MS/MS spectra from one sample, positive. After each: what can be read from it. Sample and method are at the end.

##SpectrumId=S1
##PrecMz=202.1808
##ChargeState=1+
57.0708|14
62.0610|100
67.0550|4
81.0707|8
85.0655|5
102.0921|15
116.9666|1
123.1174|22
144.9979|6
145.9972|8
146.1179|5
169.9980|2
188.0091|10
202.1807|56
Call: Likely 4-Hydroxy-1-(2-hydroxyethyl)-2,2,6,6-tetramethylpiperidine, CC1(C)CC(O)CC(C)(C)N1CCO (C11H23NO2, [M+H]+). Confidence 0.85. It comes off at 4.9 min.
Peaks:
  202.1807 C11H24NO2+ precursor
  146.1179 C7H16NO2+ (loss of C4H8)
  123.1174 C9H15+ (loss of C2H9NO2)
  102.0921 C5H12NO+
  85.0655 C5H9O+
  81.0707 C6H9+
  62.0610 C2H8NO+
  57.0708 C4H9+
Candidates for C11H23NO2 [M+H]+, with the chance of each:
  85% 4-Hydroxy-1-(2-hydroxyethyl)-2,2,6,6-tetramethylpiperidine, CC1(C)CC(O)CC(C)(C)N1CCO
  15% not listed

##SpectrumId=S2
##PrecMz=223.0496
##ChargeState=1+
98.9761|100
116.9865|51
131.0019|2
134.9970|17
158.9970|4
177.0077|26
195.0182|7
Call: Reads as calcium adduct ion (CaC6H15O6+). Confidence 0.97. It comes off at 4.9 min.

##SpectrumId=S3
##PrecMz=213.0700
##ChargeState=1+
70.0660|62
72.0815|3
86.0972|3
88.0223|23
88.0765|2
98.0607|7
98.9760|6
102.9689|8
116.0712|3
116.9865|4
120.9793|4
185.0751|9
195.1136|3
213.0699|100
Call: Likely formula C9H12N2O2S ([M+H]+, ion C9H13N2O2S+). Confidence 0.89. It comes off at 4.9 min.
Peaks:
  213.0699 C9H13N2O2S+ precursor
  185.0751 C8H13N2OS+ (loss of CO)
  116.0712 C5H10NO2+ (loss of C4H3NS)
  98.0607 C5H8NO+
  88.0765 C4H10NO+
  88.0223 C3H6NS+
  72.0815 C4H10N+
  70.0660 C4H8N+
Candidates, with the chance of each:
  45% 5-thia-1,7-diazatricyclo[7.3.0.03,7]dodecane-2,8-dione, O=C1C2CSCN2C(=O)C2CCCN12 as [M+H]+
  4% C=CCC1N=C(O)C2CSCN2C1=O as [M+H]+ (in silico)
  4% O=C(O)C1CCCN1C(=O)C1CSCN1 as [M+H-H2O]+
  47% not listed

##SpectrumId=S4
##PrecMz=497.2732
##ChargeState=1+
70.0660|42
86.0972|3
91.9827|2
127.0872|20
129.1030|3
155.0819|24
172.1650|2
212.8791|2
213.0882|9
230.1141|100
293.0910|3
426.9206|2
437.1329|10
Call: [M+H]+ of C22H36N6O7; a weak lead is CCC(C)C(NC(=O)C1CCCN1C(=O)CN)C(=O)N1CCCC1C(=O)NC(CC(N)=O)C(=O)O or something close to it. Confidence 0.52. It comes off at 4.9 min.
Peaks:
  230.1141 C9H16N3O4+
  155.0819 C7H11N2O2+
  127.0872 C6H11N2O+
  70.0660 C4H8N+
Candidates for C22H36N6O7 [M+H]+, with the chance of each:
  20% CCC(C)C(NC(=O)C1CCCN1C(=O)CN)C(=O)N1CCCC1C(=O)NC(CC(N)=O)C(=O)O
  6% CC(C)CC(NC(=O)C1CCCN1C(=O)CN)C(=O)N1CCCC1C(=O)NC(CC(N)=O)C(=O)O (in silico)
  74% not listed

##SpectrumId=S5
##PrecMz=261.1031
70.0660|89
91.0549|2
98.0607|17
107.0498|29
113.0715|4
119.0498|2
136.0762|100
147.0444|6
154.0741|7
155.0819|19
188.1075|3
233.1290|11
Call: Fragments with one fitting formula: 155.0819 C7H11N2O2+, 136.0762 C8H10NO+, 107.0498 C7H7O+, 98.0607 C5H8NO+. Possible markers: 136.0762 (tyrosine immonium). It comes off at 4.8 min.

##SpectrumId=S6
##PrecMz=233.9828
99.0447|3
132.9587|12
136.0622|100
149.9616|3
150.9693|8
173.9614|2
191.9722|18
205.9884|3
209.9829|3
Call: Likely inorganic or metal-containing ion. Confidence 0.80. It comes off at 4.9 min.

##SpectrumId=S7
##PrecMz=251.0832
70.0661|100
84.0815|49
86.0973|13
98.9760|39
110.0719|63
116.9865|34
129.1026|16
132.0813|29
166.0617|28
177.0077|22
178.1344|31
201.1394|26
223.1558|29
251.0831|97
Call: [M+Na]+ of C10H16N2O2S; a weak lead is cyclo(methionylpropyl), CSCCC1NC(=O)C2CCCN2C1=O or something close to it. This ion alone may not settle the call. Confidence 0.54. It comes off at 4.8 min.
Peaks:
  251.0831 C10H16N2NaO2S+ precursor
  132.0813 C9H10N+
  129.1026 C6H13N2O+
  86.0973 C5H12N+
  84.0815 C5H10N+
  70.0661 C4H8N+

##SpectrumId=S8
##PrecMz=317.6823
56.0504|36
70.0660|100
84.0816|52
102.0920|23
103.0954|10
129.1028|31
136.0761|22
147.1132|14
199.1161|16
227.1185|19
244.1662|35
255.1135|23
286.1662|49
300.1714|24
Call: Fragments with one fitting formula: 102.0920 C5H12NO+. It comes off at 4.8 min.

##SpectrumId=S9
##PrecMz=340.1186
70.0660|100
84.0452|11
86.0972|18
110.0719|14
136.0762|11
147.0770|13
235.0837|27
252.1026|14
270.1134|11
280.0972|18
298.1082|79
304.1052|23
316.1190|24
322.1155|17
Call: Mass differences fit C2H2O to 298.1082, C2H4O2 to 280.0972. Fragments with one fitting formula: 147.0770 C5H11N2O3+, 136.0762 C8H10NO+, 110.0719 C5H8N3+, 86.0972 C5H12N+. Possible markers: 86.0972 (leucine or isoleucine immonium). It comes off at 4.8 min.

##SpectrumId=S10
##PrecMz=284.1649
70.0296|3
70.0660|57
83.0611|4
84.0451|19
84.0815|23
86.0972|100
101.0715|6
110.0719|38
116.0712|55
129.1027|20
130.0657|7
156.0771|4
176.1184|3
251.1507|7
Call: Fragments with one fitting formula: 130.0657 C9H8N+, 110.0719 C5H8N3+, 86.0972 C5H12N+, 84.0815 C5H10N+, 84.0451 C4H6NO+. Possible markers: 110.0719 (histidine immonium), 86.0972 (leucine or isoleucine immonium), 84.0815 (lysine or pipecolate immonium). It comes off at 4.8 min.

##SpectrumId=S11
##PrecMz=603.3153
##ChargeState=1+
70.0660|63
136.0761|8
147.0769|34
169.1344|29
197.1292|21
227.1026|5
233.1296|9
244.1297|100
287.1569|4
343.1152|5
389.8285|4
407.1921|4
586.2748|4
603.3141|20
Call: [M+H]+ of C29H42N6O8; a weak lead is CC(C)C(N)C(=O)N1CCCC1C(=O)NC(Cc1ccc(O)cc1)C(=O)N1CCCC1C(=O)NC(CCC(N)=O)C(=O)O or something close to it. Confidence 0.53. It comes off at 4.9 min.
Peaks:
  603.3141 C29H43N6O8+ precursor
  287.1569 C8H23N4O7+
  244.1297 C10H18N3O4+
  233.1296 C13H17N2O2+
  227.1026 C10H15N2O4+
  197.1292 C10H17N2O2+
  169.1344 C9H17N2O+
  147.0769 C5H11N2O3+
  136.0761 C8H10NO+
  70.0660 C4H8N+
Candidates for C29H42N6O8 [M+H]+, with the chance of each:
  53% CC(C)C(N)C(=O)N1CCCC1C(=O)NC(Cc1ccc(O)cc1)C(=O)N1CCCC1C(=O)NC(CCC(N)=O)C(=O)O
  47% not listed

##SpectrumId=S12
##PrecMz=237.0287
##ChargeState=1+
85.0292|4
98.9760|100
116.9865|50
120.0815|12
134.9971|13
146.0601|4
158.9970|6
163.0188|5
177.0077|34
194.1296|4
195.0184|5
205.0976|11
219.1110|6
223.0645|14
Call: Reads as calcium adduct ion (CaC7H12NO4Na+). A better scan would help confirm this. Confidence 0.75. It comes off at 4.9 min.

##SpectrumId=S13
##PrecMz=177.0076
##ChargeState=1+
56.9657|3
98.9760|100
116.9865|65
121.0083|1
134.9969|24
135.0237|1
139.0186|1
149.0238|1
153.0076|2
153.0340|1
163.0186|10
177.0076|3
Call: Reads as calcium adduct ion (CaC4H9O5+). Confidence 0.91. It comes off at 4.8 min.

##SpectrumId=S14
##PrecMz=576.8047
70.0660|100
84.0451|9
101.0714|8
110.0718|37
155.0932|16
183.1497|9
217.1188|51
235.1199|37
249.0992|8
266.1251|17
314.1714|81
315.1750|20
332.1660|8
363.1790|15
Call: Fragments with one fitting formula: 155.0932 C6H11N4O+, 110.0718 C5H8N3+, 101.0714 C4H9N2O+, 84.0451 C4H6NO+. Possible markers: 110.0718 (histidine immonium). It comes off at 4.8 min.

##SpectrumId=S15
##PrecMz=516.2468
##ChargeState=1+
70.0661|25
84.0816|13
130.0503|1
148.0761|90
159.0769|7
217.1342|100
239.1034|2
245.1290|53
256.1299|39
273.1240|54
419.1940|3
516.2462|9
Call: Tentative composition C25H34N5O7+. Confidence 0.51. It comes off at 4.9 min.
Peaks:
  516.2462 C25H34N5O7+ precursor
  273.1240 C15H17N2O3+
  256.1299 C11H18N3O4+
  245.1290 C14H17N2O2+
  217.1342 C13H17N2O+
  159.0769 C6H11N2O3+
  148.0761 C9H10NO+
  84.0816 C5H10N+
  70.0661 C4H8N+

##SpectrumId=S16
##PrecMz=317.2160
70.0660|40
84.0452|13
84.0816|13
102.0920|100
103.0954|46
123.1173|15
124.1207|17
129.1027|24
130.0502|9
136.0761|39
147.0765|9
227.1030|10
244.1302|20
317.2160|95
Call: Likely formula C16H29NO5 ([M+H]+, ion C16H30NO5+). What was isolated is the M+1 isotope of that ion. Confidence 0.79. It comes off at 4.8 min.

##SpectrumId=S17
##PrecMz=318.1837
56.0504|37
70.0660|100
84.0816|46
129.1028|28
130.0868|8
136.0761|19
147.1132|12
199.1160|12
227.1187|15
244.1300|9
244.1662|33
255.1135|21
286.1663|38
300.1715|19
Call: Fragments with one fitting formula: 147.1132 C6H15N2O2+, 136.0761 C8H10NO+, 130.0868 C6H12NO2+, 129.1028 C6H13N2O+. Possible markers: 136.0761 (tyrosine immonium). It comes off at 4.8 min.

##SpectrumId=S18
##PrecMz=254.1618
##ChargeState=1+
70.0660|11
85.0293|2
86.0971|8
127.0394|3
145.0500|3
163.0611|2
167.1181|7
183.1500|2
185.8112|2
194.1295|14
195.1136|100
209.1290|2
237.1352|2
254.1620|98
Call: [M+H]+ of C11H19N5O2; a weak lead is Verpacamide A, NC(N)=NCCCC1NC(=O)C2CCCN2C1=O or something close to it. Confidence 0.58. It comes off at 4.9 min.
Peaks:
  254.1620 C11H20N5O2+ precursor
  195.1136 C10H15N2O2+ (loss of CH5N3)
  194.1295 C10H16N3O+ (loss of CH4N2O)
  167.1181 C9H15N2O+ (loss of C2H5N3O)
  86.0971 C5H12N+
  70.0660 C4H8N+
Candidates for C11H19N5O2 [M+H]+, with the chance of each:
  58% Verpacamide A, NC(N)=NCCCC1NC(=O)C2CCCN2C1=O
  42% not listed

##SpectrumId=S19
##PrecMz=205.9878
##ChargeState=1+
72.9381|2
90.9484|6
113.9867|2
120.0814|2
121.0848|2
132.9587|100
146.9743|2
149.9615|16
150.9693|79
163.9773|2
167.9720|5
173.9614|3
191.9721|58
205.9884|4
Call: Likely inorganic or metal-containing ion. Confidence 0.80. It comes off at 4.8 min.

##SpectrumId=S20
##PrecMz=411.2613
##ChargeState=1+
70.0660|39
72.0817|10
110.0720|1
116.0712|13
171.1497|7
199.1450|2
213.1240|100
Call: Likely CC(C)C(N)C(=O)NC(C(=O)N1CCCC1C(=O)N1CCCC1C(=O)O)C(C)C or a close isomer (C20H34N4O5, [M+H]+). Confidence 0.76. It comes off at 4.8 min.
Peaks:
  213.1240 C10H17N2O3+
  171.1497 C9H19N2O+
  116.0712 C5H10NO2+
  72.0817 C4H10N+
  70.0660 C4H8N+
Candidates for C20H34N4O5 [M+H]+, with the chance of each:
  76% CC(C)C(N)C(=O)NC(C(=O)N1CCCC1C(=O)N1CCCC1C(=O)O)C(C)C
  24% not listed

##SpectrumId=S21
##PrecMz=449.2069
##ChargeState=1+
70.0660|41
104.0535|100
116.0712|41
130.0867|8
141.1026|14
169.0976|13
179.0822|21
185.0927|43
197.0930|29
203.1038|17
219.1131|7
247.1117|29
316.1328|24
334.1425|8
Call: [M+H]+ of C18H32N4O7S; a weak lead is CSCCC(NC(=O)C(NC(=O)C(N)C(C)O)C(C)O)C(=O)N1CCCC1C(=O)O or something close to it. Likely class: Carboxylic acids and derivatives. Confidence 0.52. It comes off at 4.8 min.
Peaks:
  316.1328 C13H22N3O4S+
  247.1117 C10H19N2O3S+
  219.1131 C12H15N2O2+
  203.1038 C8H15N2O4+
  197.0930 C9H13N2O3+
  185.0927 C8H13N2O3+
  179.0822 C9H11N2O2+
  169.0976 C8H13N2O2+
  141.1026 C7H13N2O+
  130.0867 C6H12NO2+
  116.0712 C5H10NO2+
  104.0535 C4H10NS+
  70.0660 C4H8N+
Candidates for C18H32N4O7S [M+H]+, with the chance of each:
  52% CSCCC(NC(=O)C(NC(=O)C(N)C(C)O)C(C)O)C(=O)N1CCCC1C(=O)O
  48% not listed

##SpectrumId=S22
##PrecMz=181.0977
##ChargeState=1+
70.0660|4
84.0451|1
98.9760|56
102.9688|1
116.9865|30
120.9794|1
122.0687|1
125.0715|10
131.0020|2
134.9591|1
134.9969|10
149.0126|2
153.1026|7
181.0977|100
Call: Tentative composition C9H13N2O2+. May be an in-source fragment. It comes off at 4.8 min.

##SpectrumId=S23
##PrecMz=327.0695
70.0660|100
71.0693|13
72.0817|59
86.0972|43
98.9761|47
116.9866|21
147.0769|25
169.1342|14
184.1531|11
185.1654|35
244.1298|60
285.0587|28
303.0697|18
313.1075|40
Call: Mass differences fit C2H2O to 285.0587. Fragments with one fitting formula: 147.0769 C5H11N2O3+, 86.0972 C5H12N+. Possible markers: 86.0972 (leucine or isoleucine immonium). It comes off at 4.9 min.

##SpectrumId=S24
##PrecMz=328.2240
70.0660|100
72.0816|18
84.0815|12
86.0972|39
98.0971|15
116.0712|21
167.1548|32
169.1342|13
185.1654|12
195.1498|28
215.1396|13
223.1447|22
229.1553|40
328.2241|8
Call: [M+H]+ of C16H29N3O4; a weak lead is Leu-Val-Pro, CC(C)CC(N)C(=O)NC(C(=O)N1CCCC1C(=O)O)C(C)C or something close to it. Likely class: Carboxylic acids and derivatives. Confidence 0.51. It comes off at 4.9 min.
Peaks:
  328.2241 C16H30N3O4+ precursor
  229.1553 C11H21N2O3+ (loss of C5H9NO)
  223.1447 C12H19N2O2+
  215.1396 C10H19N2O3+
  195.1498 C11H19N2O+
  185.1654 C10H21N2O+
  169.1342 C9H17N2O+
  167.1548 C10H19N2+
  116.0712 C5H10NO2+
  98.0971 C6H12N+
  86.0972 C5H12N+
  84.0815 C5H10N+
  72.0816 C4H10N+
  70.0660 C4H8N+
Candidates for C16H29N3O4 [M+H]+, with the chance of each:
  14% Ile-Val-Pro, CCC(C)C(N)C(=O)NC(C(=O)N1CCCC1C(=O)O)C(C)C
  6% Leu-Val-Pro, CC(C)CC(N)C(=O)NC(C(=O)N1CCCC1C(=O)O)C(C)C
  6% Val-Ile-Pro, CCC(C)C(NC(=O)C(N)C(C)C)C(=O)N1CCCC1C(=O)O
  74% not listed

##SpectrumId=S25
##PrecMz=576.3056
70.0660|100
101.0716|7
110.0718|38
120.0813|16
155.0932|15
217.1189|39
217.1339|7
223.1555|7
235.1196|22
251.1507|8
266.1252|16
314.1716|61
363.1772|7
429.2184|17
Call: Likely formula C28H41N5O8 ([M+H]+, ion C28H42N5O8+). Confidence 0.76. It comes off at 4.8 min.
Peaks:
  429.2184 C27H29N2O3+
  363.1772 C15H27N2O8+
  314.1716 C14H24N3O5+
  235.1196 C11H15N4O2+
  217.1339 C13H17N2O+
  217.1189 C9H17N2O4+
  155.0932 C6H11N4O+
  120.0813 C8H10N+
  110.0718 C5H8N3+
  101.0716 C4H9N2O+
  70.0660 C4H8N+

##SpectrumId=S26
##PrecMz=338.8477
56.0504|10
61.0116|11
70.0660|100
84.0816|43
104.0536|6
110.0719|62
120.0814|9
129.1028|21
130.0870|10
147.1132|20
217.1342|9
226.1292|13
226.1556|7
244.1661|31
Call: Fragments with one fitting formula: 130.0870 C6H12NO2+, 129.1028 C6H13N2O+, 120.0814 C8H10N+, 110.0719 C5H8N3+, 84.0816 C5H10N+. Possible markers: 110.0719 (histidine immonium), 84.0816 (lysine or pipecolate immonium). It comes off at 4.9 min.

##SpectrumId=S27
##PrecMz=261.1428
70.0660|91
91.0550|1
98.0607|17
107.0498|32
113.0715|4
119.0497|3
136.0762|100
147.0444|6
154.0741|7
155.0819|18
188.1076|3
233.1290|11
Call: Unknown. It comes off at 4.9 min.

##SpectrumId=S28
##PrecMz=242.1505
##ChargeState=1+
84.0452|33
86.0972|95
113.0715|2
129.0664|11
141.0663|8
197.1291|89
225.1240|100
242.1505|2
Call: [M+H]+ of C11H19N3O3; a weak lead is CC(C)CC1NC(=O)C(CCC(N)=O)NC1=O or something close to it. Likely class: Carboxylic acids and derivatives. Confidence 0.64. It comes off at 4.9 min.
Peaks:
  242.1505 C11H20N3O3+ precursor
  225.1240 C11H17N2O3+ (loss of NH3)
  197.1291 C10H17N2O2+ (loss of CH3NO)
  141.0663 C6H9N2O2+
  129.0664 C5H9N2O2+
  86.0972 C5H12N+
  84.0452 C4H6NO+
Candidates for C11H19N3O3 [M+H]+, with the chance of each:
  64% CC(C)CC1NC(=O)C(CCC(N)=O)NC1=O
  3% 3-(5-butan-2-yl-3,6-dioxopiperazin-2-yl)propanamide, CCC(C)C1NC(=O)C(CCC(N)=O)NC1=O (in silico)
  33% not listed

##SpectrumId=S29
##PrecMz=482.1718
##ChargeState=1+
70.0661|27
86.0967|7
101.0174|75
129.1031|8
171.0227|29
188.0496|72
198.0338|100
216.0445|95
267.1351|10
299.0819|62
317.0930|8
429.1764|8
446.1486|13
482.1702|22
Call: Tentative formulas, best first: C20H28N5O7S+ 0.15. Fragments with one fitting formula: 129.1031 C6H13N2O+, 86.0967 C5H12N+. It comes off at 4.8 min.

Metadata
Source: Pseudomonas frederiksbergensis
Instrument: Q Exactive
Preparation in this study: Strains cultured, extracted and analyzed by LC-MS/MS on a Q Exactive.
Run details: strain: OS210
Title: Tiny Earth JGI strains Batch 1
